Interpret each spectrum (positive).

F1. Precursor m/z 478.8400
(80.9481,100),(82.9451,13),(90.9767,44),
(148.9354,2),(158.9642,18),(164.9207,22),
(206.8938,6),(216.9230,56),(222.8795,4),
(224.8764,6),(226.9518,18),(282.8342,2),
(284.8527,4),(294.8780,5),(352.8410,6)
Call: Likely inorganic or metal-containing ion. Retention 19 s.

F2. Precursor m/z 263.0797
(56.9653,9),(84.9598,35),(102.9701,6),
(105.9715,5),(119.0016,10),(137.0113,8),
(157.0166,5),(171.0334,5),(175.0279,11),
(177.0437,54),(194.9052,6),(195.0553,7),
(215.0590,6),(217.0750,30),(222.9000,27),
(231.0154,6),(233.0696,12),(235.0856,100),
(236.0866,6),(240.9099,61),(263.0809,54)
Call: Losses from the precursor: CO to 235.0856, CH2O to 233.0696, CH2O2 to 217.0750. Retention 69 s.

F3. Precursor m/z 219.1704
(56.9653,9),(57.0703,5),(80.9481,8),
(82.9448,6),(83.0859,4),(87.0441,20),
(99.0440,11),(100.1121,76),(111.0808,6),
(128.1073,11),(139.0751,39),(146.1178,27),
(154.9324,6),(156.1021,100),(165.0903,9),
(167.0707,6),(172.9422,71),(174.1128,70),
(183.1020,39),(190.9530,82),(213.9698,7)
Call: Losses from the precursor: C2H7N to 174.1128, C3H9NO2 to 128.1073. Likely formula C10H19NO3 ([M+NH4]+, ion C10H23N2O3+). A better scan would help confirm this. Retention 84 s.

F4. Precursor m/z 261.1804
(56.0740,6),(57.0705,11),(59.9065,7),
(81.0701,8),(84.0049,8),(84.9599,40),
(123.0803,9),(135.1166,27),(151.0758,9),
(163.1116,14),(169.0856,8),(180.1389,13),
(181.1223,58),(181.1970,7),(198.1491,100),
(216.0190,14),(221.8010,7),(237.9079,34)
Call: Best ion formula, uncertain: C12H25N2O4+. This ion alone may not settle the call. Retention 102 s.

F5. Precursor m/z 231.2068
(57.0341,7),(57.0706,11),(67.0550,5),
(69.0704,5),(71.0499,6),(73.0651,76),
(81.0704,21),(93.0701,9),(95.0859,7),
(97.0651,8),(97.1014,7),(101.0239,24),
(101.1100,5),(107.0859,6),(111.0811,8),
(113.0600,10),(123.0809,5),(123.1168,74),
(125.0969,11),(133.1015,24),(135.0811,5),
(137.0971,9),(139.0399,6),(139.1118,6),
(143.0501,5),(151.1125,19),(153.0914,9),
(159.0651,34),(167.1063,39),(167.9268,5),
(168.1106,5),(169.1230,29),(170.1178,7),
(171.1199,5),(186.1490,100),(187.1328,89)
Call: Losses from the precursor: C2H7N to 186.1490. Assigned ions: 186.1490 C10H20NO2+, 125.0969 C8H13O+, 123.1168 C9H15+, 81.0704 C6H9+, 73.0651 C4H9O+, 57.0706 C4H9+. Best ion formula, uncertain: C12H27N2O2+. Retention 133 s.

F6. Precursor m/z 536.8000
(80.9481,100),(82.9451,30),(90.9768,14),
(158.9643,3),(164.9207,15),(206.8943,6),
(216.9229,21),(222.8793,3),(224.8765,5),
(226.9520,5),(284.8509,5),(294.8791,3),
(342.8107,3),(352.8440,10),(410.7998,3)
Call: Likely inorganic or metal-containing ion. Retention 20 s.

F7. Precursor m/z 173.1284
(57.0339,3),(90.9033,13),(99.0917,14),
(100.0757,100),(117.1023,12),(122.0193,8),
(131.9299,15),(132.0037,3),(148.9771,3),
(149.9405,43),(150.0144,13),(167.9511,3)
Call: Fragment formulas: 117.1023 C5H13N2O+, 100.0757 C5H10NO+, 99.0917 C5H11N2+. [M+H]+ of C8H16N2O2; best candidate, uncertain: N-[2-(propanoylamino)ethyl]propanamide, CCC(=O)NCCNC(=O)CC. Likely class: Carboxylic acids and derivatives. Retention 49 s.
Possible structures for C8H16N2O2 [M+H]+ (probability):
  N-[2-(propanoylamino)ethyl]propanamide, CCC(=O)NCCNC(=O)CC: 0.63
  none of these: 0.37

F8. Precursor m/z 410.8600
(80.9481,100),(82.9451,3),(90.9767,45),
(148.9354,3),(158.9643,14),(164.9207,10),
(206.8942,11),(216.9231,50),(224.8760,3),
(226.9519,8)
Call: Likely inorganic or metal-containing ion. Retention 19 s.

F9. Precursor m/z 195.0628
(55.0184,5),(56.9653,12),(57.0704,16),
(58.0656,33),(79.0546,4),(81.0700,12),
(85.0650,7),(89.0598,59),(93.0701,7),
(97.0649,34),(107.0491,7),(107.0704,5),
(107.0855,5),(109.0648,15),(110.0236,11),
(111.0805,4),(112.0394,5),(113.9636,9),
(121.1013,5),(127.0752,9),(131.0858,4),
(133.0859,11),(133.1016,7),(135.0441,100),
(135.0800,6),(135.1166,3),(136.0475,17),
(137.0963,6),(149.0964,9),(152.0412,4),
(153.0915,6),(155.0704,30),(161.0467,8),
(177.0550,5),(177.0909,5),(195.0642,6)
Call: Fragments: 135.0441 C8H7O2+, 97.0649 C6H9O+, 89.0598 C4H9O2+. Best ion formula, uncertain: C8H12NaO4+. Retention 125 s.

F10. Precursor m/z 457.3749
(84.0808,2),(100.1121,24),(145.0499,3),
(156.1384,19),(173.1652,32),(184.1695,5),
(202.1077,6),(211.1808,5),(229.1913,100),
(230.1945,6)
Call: [2M+H]+ of C12H24N2O2; best candidate, uncertain: N-[6-(propanoylamino)hexyl]propanamide, CCC(=O)NCCCCCCNC(=O)CC. Likely class: Carboxylic acids and derivatives. This ion alone may not settle the call. Retention 120 s.

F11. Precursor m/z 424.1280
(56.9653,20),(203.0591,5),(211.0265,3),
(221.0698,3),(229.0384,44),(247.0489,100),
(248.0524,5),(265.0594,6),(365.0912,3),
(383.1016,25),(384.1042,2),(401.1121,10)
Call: Likely metal adduct ion. Retention 123 s.

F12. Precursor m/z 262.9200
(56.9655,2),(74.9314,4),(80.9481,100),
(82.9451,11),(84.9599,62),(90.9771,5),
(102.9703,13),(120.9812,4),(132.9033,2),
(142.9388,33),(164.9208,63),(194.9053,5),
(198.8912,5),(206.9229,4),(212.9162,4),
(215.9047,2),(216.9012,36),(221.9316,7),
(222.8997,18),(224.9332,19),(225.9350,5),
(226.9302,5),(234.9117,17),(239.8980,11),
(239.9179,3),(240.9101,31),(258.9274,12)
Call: Likely inorganic or metal-containing ion. Retention 21 s.

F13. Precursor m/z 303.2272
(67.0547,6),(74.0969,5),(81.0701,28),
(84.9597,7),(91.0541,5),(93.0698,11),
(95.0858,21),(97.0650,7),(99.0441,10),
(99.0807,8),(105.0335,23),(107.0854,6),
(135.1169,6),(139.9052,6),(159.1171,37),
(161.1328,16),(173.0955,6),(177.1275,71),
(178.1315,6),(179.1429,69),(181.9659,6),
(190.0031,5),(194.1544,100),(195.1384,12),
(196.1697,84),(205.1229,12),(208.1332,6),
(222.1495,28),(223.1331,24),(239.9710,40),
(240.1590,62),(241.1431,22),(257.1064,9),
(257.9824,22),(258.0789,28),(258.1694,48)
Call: Losses from the precursor: C2H7N to 258.1694. Small ions: 99.0807 C6H11O+, 95.0858 C7H11+, 93.0698 C7H9+, 81.0701 C6H9+, 67.0547 C5H7+. Candidate ion formulas, none certain: C15H31N2O4+ 0.24. Retention 132 s.

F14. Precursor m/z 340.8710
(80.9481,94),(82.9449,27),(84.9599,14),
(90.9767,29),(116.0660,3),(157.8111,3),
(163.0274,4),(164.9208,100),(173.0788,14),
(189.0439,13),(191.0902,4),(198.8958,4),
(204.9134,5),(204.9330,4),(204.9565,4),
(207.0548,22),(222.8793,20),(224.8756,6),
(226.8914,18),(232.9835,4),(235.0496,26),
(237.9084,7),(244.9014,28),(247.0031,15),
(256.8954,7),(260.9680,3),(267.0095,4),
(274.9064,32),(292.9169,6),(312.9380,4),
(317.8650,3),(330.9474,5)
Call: Likely inorganic or metal-containing ion. Retention 23 s.

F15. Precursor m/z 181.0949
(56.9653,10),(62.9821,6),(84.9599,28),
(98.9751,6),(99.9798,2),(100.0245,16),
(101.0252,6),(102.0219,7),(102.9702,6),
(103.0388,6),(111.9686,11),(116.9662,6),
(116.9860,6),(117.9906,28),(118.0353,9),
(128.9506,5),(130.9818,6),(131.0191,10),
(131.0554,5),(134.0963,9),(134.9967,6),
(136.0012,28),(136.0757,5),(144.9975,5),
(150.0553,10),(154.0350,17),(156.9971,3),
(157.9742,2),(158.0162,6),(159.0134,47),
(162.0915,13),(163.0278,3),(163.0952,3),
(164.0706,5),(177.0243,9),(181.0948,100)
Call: Best ion formula, uncertain: C7H14N2NaO2+. This ion alone may not settle the call. Much of the strong signal is not assigned to this ion. Retention 24 s.

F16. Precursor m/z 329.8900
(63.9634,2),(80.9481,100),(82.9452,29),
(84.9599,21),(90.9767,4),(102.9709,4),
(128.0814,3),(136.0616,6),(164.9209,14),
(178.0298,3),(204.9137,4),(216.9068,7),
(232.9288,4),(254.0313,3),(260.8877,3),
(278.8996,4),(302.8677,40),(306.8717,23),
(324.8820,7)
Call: Likely inorganic or metal-containing ion. Retention 23 s.

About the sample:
Source given for the study: environmental samples
Instrument: Q Exactive
Preparation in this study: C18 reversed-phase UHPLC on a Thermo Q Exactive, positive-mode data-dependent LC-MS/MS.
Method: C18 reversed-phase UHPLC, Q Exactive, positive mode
Project: EMP 500 Metabolomics
